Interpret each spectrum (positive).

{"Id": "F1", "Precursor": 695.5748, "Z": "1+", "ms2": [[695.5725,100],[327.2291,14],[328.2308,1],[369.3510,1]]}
A weak lead: CE 20:4, C47H76O2, [M+Na]+.
Annotated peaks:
695.5725 = precursor
369.3510 = C27H45+
327.2291 = C20H32NaO2+

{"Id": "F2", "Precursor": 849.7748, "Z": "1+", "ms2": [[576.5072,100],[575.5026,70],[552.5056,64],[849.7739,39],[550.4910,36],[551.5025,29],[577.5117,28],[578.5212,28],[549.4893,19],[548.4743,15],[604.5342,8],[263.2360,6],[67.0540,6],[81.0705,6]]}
By mass alone: 81.0705 C6H9+, 67.0540 C5H7+. No formula scored well. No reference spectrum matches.

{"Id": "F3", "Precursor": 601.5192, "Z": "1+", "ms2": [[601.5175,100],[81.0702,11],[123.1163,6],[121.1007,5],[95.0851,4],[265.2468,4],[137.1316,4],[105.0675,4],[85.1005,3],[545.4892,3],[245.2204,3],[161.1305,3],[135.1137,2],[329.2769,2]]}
Ion formula probably C39H69O4+.

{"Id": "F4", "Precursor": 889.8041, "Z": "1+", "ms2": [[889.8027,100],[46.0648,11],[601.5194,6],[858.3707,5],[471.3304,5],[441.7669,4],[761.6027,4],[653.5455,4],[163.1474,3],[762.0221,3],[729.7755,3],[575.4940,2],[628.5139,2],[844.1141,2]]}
By mass alone: 163.1474 C12H19+, 46.0648 C2H8N+. No formula scored well. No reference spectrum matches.

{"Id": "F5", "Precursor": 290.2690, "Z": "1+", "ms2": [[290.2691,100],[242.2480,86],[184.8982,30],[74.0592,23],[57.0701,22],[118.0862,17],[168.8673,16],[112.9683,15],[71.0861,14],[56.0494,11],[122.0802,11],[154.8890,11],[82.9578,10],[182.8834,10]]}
Ion formula probably C16H36NO3+.
Annotated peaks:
290.2691 = precursor
242.2480 = C15H32NO+
122.0802 = C4H12NO3+
118.0862 = C5H12NO2+
74.0592 = C3H8NO+
71.0861 = C5H11+
57.0701 = C4H9+
56.0494 = C3H6N+

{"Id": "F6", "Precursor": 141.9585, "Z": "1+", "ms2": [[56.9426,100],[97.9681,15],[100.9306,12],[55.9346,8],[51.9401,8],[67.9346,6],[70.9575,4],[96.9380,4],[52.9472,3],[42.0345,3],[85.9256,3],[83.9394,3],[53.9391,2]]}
Likely inorganic or metal-containing ion.

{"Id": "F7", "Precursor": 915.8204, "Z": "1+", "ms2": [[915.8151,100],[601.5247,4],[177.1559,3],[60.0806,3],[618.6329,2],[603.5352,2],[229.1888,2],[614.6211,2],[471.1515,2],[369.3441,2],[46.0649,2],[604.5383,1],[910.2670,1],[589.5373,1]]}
By mass alone: 60.0806 C3H10N+, 46.0649 C2H8N+. No formula scored well. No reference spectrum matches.

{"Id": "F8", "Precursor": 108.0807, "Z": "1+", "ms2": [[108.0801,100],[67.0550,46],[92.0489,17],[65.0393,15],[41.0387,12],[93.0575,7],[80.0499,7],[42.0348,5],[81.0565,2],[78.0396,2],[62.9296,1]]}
Ion formula probably C7H10N+. This spectrum alone may not be enough to confirm it.
Annotated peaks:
108.0801 = precursor
93.0575 = C6H7N+•
92.0489 = C6H6N+
80.0499 = C5H6N+
67.0550 = C5H7+
65.0393 = C5H5+
42.0348 = C2H4N+
41.0387 = C3H5+

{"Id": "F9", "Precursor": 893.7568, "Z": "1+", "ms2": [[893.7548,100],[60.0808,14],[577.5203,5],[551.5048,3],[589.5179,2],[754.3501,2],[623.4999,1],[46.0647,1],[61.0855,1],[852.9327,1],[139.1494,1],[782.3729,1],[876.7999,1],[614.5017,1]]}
By mass alone: 60.0808 C3H10N+, 46.0647 C2H8N+. No formula scored well. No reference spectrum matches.

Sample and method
Source: Homo sapiens
Instrument: 6545 Q-TOF LC/MS
Sample: dose: 40 uL injection
Study: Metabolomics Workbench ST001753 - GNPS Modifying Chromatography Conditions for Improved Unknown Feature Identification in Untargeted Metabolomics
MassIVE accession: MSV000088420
